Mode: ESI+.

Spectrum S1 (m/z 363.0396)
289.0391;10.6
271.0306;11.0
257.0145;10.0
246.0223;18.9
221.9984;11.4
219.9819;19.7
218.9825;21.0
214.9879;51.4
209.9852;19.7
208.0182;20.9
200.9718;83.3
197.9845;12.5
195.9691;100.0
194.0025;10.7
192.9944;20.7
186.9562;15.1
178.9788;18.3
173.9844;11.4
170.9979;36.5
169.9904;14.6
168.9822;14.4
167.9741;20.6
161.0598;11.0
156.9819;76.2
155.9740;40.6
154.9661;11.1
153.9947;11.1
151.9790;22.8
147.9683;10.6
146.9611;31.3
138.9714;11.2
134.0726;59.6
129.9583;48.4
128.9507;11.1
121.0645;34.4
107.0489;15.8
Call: Neutral losses: C2H2O3 to 289.0391. Fragments with one fitting formula: 121.0645 C8H9O+, 107.0489 C7H7O+. Ranked ion formulas (unconfirmed): C14H11N4O6S+ (89% of fragment height). Retention 6.7 min.

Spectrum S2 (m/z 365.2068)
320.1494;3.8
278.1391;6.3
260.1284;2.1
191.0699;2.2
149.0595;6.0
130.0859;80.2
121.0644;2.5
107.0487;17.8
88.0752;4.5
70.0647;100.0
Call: Ranked ion formulas (unconfirmed): C19H29N2O5+ (100% of fragment height). If right, neutral C19H28N2O5, [M+H]+. Assuming C19H29N2O5+: fragments: 278.1391 C15H20NO4+, 149.0595 C9H9O2+, 130.0859 C6H12NO2+, 107.0487 C7H7O+, 88.0752 C4H10NO+, 70.0647 C4H8N+. Retention 7.0 min.

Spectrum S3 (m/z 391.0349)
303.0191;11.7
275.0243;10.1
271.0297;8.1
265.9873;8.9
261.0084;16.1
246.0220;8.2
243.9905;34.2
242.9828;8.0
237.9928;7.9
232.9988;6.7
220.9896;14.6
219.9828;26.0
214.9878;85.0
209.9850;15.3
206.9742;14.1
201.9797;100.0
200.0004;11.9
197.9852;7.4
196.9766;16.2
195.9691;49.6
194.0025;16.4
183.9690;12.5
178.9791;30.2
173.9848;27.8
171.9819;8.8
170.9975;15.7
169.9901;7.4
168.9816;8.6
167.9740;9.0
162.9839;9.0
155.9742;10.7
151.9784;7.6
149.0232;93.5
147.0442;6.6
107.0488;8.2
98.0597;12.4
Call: Fragments with one fitting formula: 107.0488 C7H7O+, 98.0597 C5H8NO+. Ranked ion formulas (unconfirmed): C15H11N4O7S+ (100% of fragment height). Retention 6.7 min.

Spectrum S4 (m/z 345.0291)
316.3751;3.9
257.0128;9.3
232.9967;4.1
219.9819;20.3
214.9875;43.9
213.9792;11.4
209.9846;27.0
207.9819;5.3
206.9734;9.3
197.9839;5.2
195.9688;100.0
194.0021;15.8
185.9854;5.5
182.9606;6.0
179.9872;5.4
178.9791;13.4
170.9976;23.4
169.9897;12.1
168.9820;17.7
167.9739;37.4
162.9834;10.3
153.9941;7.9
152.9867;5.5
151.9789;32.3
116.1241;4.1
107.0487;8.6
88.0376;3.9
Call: Reads as inorganic or metal-containing ion. Retention 6.7 min.

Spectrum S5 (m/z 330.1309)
211.0607;16.2 <C10H11O5+ loss of C6H10NNa>
200.2153;3.4
172.0286;3.9
165.0547;100.0 <C9H9O3+ loss of C7H12NNaO2>
154.0181;6.6
137.0597;72.3 <C8H9O2+ loss of C8H12NNaO3>
135.0434;3.8
133.0289;3.7
109.0648;8.7 <C7H9O+>
95.8939;3.0
Call: Ion formula probably C16H21NNaO5+. Retention 6.7 min.

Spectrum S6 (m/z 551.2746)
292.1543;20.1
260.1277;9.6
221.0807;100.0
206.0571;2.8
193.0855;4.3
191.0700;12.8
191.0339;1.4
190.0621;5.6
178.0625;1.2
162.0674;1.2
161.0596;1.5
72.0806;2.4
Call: Ranked ion formulas (unconfirmed): C31H39N2O7+ (100% of fragment height). Retention 7.3 min.

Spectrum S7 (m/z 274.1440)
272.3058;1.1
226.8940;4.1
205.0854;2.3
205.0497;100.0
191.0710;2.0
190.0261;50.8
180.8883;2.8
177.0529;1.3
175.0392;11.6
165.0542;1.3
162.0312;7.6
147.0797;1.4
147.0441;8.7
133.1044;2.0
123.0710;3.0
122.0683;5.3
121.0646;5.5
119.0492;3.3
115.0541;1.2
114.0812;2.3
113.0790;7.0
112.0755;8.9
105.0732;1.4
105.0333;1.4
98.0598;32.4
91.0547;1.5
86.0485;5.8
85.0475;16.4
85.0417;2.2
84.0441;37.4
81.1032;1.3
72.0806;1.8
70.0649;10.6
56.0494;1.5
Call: Ion formula probably C16H20NO3+. Much of the strong signal is not assigned to this ion. Retention 7.3 min.

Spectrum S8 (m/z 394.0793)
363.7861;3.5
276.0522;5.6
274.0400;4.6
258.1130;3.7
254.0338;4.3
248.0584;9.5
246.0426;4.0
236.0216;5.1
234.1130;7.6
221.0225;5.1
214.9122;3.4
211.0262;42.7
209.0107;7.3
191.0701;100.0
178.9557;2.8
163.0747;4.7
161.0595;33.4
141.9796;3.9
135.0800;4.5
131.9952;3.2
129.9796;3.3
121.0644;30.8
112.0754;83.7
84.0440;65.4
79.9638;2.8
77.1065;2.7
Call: Fragments with one fitting formula: 121.0644 C8H9O+, 112.0754 C6H10NO+, 84.0440 C4H6NO+. Possible markers: 84.0440 (glutamate or glutamine fragment). Ranked ion formulas (unconfirmed): C17H17ClN3O6+ (91% of fragment height). Retention 7.4 min.

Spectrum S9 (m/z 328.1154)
328.1151;1.3 <C16H19NNaO5+ (precursor)>
191.0701;100.0 <C11H11O3+ loss of C5H8NNaO2>
176.0464;2.0
163.0751;11.0 <C10H11O2+ loss of C6H8NNaO3>
161.0593;2.4
160.0518;1.8
150.0667;1.3
148.0515;1.6
147.0441;1.2
133.0655;1.3
121.0644;55.7 <C8H9O+>
117.9341;1.1
103.0538;2.3
93.0695;5.2 <C7H9+>
90.9614;1.1
76.0390;1.5
69.0331;18.7 <C4H5O+>
Call: Ion formula probably C16H19NNaO5+. This ion alone may not settle the call. Retention 6.9 min.

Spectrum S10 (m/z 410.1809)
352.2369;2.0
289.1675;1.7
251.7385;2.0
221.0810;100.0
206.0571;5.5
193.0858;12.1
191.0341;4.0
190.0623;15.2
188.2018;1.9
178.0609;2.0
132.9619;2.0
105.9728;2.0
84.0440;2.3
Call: Ranked ion formulas (unconfirmed): C20H28NO8+ (74% of fragment height). Assuming C20H28NO8+: fragment formulas: 221.0810 C12H13O4+, 193.0858 C11H13O3+. Retention 7.3 min.

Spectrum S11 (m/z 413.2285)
333.2586;1.7
305.1255;3.0
287.7632;1.5
223.0966;100.0 <C12H15O4+ loss of C8H18N2O3>
222.0887;35.6 <C12H14O4+•>
208.0725;3.1
207.0652;5.8 <C11H11O4+>
194.0930;5.0
191.0701;8.7 <C11H11O3+>
190.0625;2.2
181.0860;76.6 <C10H13O3+>
179.0705;6.1 <C10H11O3+>
149.1180;1.7
112.0757;40.6 <C6H10NO+>
84.0443;19.4 <C4H6NO+>
83.0365;12.3
Call: Ion formula probably C20H33N2O7+. Retention 7.1 min.

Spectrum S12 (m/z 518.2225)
207.1029;4.4
195.1027;100.0
187.0613;4.9
181.0505;12.4
167.0715;71.6
163.0763;7.4
145.0506;19.1
127.0395;82.8 <C6H7O3+>
116.0303;3.7
109.0288;20.4 <C6H5O2+>
103.0393;42.0 <C4H7O3+>
99.0444;24.4 <C5H7O2+>
97.0288;36.0 <C5H5O2+>
85.0287;64.2 <C4H5O2+>
81.0337;4.3 <C5H5O+>
73.0287;4.5 <C3H5O2+>
Call: C23H36NO12+; most likely C23H32O12 as [M+NH4]+. No structure assigned. Class: Saccharolipids. Retention 7.0 min.
Chance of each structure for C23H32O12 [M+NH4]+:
  0.13 C=CCc1cc(OC)c(OC2OC(COC(=O)CC(C)(O)CC(=O)O)C(O)C(O)C2O)c(OC)c1 (in silico)
  0.87 other

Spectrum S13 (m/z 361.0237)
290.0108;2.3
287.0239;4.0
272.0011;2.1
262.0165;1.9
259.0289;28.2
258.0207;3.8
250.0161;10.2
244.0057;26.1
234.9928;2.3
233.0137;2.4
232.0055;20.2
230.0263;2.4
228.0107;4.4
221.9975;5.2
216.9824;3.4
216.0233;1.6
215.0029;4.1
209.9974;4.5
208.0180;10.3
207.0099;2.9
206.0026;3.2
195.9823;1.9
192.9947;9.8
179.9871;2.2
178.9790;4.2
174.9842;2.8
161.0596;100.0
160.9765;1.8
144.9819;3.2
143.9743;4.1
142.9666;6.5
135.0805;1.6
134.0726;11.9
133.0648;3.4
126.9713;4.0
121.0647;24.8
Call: Reads as calcium adduct ion (CaC16H9N4O4+). Retention 7.0 min.

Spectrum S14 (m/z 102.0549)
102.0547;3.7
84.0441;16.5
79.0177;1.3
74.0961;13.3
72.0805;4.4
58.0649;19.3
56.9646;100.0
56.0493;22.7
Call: C4H8NO2+; most likely C4H7NO2 as [M+H]+. No structure assigned. Much of the strong signal is not assigned to this ion. Retention 6.7 min.

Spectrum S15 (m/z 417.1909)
403.4304;3.3
251.0967;2.8
249.1115;5.5 <C14H17O4+ loss of C9H12O3>
226.1794;2.5
217.0857;3.0
207.1024;7.7
205.0857;8.0 <C12H13O3+>
195.1217;4.9 <C8H19O5+>
195.1013;100.0 <C11H15O3+>
192.0778;18.5 <C11H12O3+•>
189.0904;5.5 <C12H13O2+>
181.0863;9.0 <C10H13O3+>
181.0481;3.0
180.0777;5.4
179.8121;2.7
177.0549;11.9 <C10H9O3+>
175.0754;13.5 <C11H11O2+>
167.0703;5.2 <C9H11O3+>
121.0647;7.6 <C8H9O+>
88.1065;2.5
Call: C23H29O7+; most likely C23H28O7 as [M+H]+. No structure assigned. Retention 6.8 min.
Chance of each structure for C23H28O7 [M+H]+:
  0.08 C=CCOc1c(OC)cc2c(c1OC)OC(C)C2c1cc(OC)c(OC)c(OC)c1
  0.06 C=CCOc1c(OC)cc2c(c1OC)OC(c1cc(OC)c(OC)c(OC)c1)C2C
  0.86 other

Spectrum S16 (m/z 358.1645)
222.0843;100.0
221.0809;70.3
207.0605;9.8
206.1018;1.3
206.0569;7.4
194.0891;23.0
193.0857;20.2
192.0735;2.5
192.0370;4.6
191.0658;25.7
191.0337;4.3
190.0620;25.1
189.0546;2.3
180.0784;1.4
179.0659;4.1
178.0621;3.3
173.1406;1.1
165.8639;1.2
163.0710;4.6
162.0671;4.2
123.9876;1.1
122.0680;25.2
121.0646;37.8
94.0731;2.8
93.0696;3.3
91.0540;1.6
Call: Composition C20H24NO5+; not identified further. Much of the strong signal is not assigned to this ion. Retention 7.3 min.

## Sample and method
Sample origin: Piper
Acquired on: Orbitrap ID-X
Preparation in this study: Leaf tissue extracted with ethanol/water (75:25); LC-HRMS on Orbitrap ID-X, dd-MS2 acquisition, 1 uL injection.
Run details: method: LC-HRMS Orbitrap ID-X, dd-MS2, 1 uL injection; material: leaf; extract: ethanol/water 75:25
Data set: Piper Plants LC-HRMS Screening
